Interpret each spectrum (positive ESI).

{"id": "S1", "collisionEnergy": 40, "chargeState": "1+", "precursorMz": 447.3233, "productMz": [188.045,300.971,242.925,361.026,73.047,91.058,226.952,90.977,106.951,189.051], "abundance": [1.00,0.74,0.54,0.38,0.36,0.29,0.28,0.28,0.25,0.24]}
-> No confident match or formula. Observed at 10.2 min.

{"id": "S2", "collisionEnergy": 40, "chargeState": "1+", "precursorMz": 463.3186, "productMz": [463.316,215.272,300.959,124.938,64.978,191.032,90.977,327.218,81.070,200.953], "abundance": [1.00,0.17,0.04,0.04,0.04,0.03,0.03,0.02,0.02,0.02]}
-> Fragments with one fitting formula: 81.070 C6H9+. Observed at 10.2 min.

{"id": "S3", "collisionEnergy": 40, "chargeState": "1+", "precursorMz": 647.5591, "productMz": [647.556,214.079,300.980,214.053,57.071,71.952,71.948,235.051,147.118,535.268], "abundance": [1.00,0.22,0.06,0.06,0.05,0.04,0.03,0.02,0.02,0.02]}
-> Fragments with one fitting formula: 147.118 C11H15+, 57.071 C4H9+. Observed at 10.2 min.

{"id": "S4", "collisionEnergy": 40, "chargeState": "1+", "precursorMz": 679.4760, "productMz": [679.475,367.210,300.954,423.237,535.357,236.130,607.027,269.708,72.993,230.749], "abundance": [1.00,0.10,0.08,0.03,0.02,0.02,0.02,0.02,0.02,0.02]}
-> Ranked ion formulas (unconfirmed): C33H68N4O8P+ 0.16. Observed at 10.2 min.

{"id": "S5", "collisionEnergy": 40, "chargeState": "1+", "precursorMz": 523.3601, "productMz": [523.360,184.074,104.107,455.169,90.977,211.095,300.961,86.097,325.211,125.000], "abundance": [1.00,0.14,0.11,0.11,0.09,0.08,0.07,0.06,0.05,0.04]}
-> Fragments with one fitting formula: 104.107 C5H14NO+, 86.097 C5H12N+. Commonly read as 104.107 (choline), though other structures fit. Observed at 10.2 min.

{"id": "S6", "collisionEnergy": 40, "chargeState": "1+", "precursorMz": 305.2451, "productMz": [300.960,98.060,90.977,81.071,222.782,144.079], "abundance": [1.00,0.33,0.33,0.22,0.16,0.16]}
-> Fragments with one fitting formula: 98.060 C5H8NO+, 81.071 C6H9+. The spectrum may be mixed. Observed at 10.2 min.

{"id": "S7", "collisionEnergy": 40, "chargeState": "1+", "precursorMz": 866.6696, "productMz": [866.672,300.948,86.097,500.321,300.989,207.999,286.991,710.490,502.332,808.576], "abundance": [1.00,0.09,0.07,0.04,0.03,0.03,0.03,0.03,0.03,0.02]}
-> Fragments with one fitting formula: 86.097 C5H12N+. Commonly read as 86.097 (leucine or isoleucine immonium), though other structures fit. Observed at 10.2 min.

{"id": "S8", "collisionEnergy": 40, "chargeState": "1+", "precursorMz": 256.2635, "productMz": [256.263,88.076,57.071,243.110,102.092,74.061,215.896,71.086,116.107,69.071], "abundance": [1.00,0.11,0.08,0.07,0.06,0.03,0.02,0.02,0.02,0.02], "label": ["C16H34NO+ (precursor)","C4H10NO+","C4H9+","","C5H12NO+","C3H8NO+","","C5H11+","C6H14NO+","C5H9+"]}
-> Likely Palmitamide, CCCCCCCCCCCCCCCC(N)=O or a close isomer (C16H33NO, [M+H]+). Class: Fatty Acyls. Observed at 10.2 min.
Structure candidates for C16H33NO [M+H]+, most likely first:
- Palmitamide, CCCCCCCCCCCCCCCC(N)=O, p=86%
- other, p=14%

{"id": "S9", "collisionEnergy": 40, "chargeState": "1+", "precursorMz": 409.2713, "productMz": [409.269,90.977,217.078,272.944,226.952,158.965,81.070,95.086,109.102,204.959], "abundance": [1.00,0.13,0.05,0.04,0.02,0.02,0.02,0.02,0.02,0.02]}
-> Fragments with one fitting formula: 109.102 C8H13+, 95.086 C7H11+, 81.070 C6H9+. Observed at 10.2 min.

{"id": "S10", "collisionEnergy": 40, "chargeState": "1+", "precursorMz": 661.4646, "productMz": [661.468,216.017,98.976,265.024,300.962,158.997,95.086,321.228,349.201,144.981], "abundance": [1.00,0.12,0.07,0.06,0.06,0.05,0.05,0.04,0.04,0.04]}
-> Tentative composition C37H66NaO8+. Observed at 10.2 min.

{"id": "S11", "collisionEnergy": 40, "chargeState": "1+", "precursorMz": 911.7305, "productMz": [911.729,337.234,81.070,67.055,95.086,219.173,93.070,655.490,631.490,109.101], "abundance": [1.00,0.11,0.07,0.06,0.05,0.04,0.03,0.03,0.02,0.02], "label": ["C55H100NaO8+ (precursor)","C18H34NaO4+","C6H9+","C5H7+","C7H11+","C13H24NaO+","C7H9+","C39H68NaO6+","C37H68NaO6+","C8H13+"]}
-> Tentative composition C55H100NaO8+. Observed at 10.2 min.

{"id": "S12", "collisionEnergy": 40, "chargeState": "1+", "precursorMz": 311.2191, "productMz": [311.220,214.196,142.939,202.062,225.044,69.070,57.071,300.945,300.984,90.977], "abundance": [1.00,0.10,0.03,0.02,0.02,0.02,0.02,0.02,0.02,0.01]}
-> Tentative composition C16H32NaO4+. This scan alone may not settle the call. Observed at 10.2 min.

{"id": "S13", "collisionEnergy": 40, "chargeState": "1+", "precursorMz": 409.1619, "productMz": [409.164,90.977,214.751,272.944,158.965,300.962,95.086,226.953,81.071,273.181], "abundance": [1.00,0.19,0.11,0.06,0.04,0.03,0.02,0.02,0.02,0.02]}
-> Tentative composition C22H26NaO6+. This scan alone may not settle the call. The spectrum may be mixed. Observed at 10.2 min.

{"id": "S14", "collisionEnergy": 40, "chargeState": "1+", "precursorMz": 915.7039, "productMz": [915.707,218.112,95.086,93.070,81.070,67.055,79.055,635.471,218.138,637.485], "abundance": [1.00,0.09,0.05,0.05,0.05,0.05,0.04,0.04,0.03,0.03], "label": ["C57H96NaO7+ (precursor)","","C7H11+","C7H9+","C6H9+","C5H7+","C6H7+","C41H63O5+","",""]}
-> Tentative composition C57H96NaO7+. This scan alone may not settle the call. Observed at 10.2 min.

{"id": "S15", "collisionEnergy": 40, "chargeState": "1+", "precursorMz": 806.5662, "productMz": [146.982,86.097,806.567,623.500,747.493,67.055,81.070,95.086,69.071,71.074], "abundance": [1.00,0.64,0.59,0.56,0.54,0.23,0.22,0.20,0.12,0.11], "label": ["C2H5NaO4P+","C5H12N+","C44H82NNaO8P+ (precursor)","","C41H73NaO8P+ loss of C3H9N","C5H7+","C6H9+","C7H11+","C5H9+",""]}
-> Tentative composition C44H82NNaO8P+. Class: Glycerophospholipids. Observed at 10.2 min.

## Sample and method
Organism or sample type: Triticum aestivum
Mass spectrometer: Thermo Q Exactive HF-X Orbitrap
Method: positive polarity, C18
Material: grain
Strain: Zhoumai 22
Extract: 80% methanol
Sample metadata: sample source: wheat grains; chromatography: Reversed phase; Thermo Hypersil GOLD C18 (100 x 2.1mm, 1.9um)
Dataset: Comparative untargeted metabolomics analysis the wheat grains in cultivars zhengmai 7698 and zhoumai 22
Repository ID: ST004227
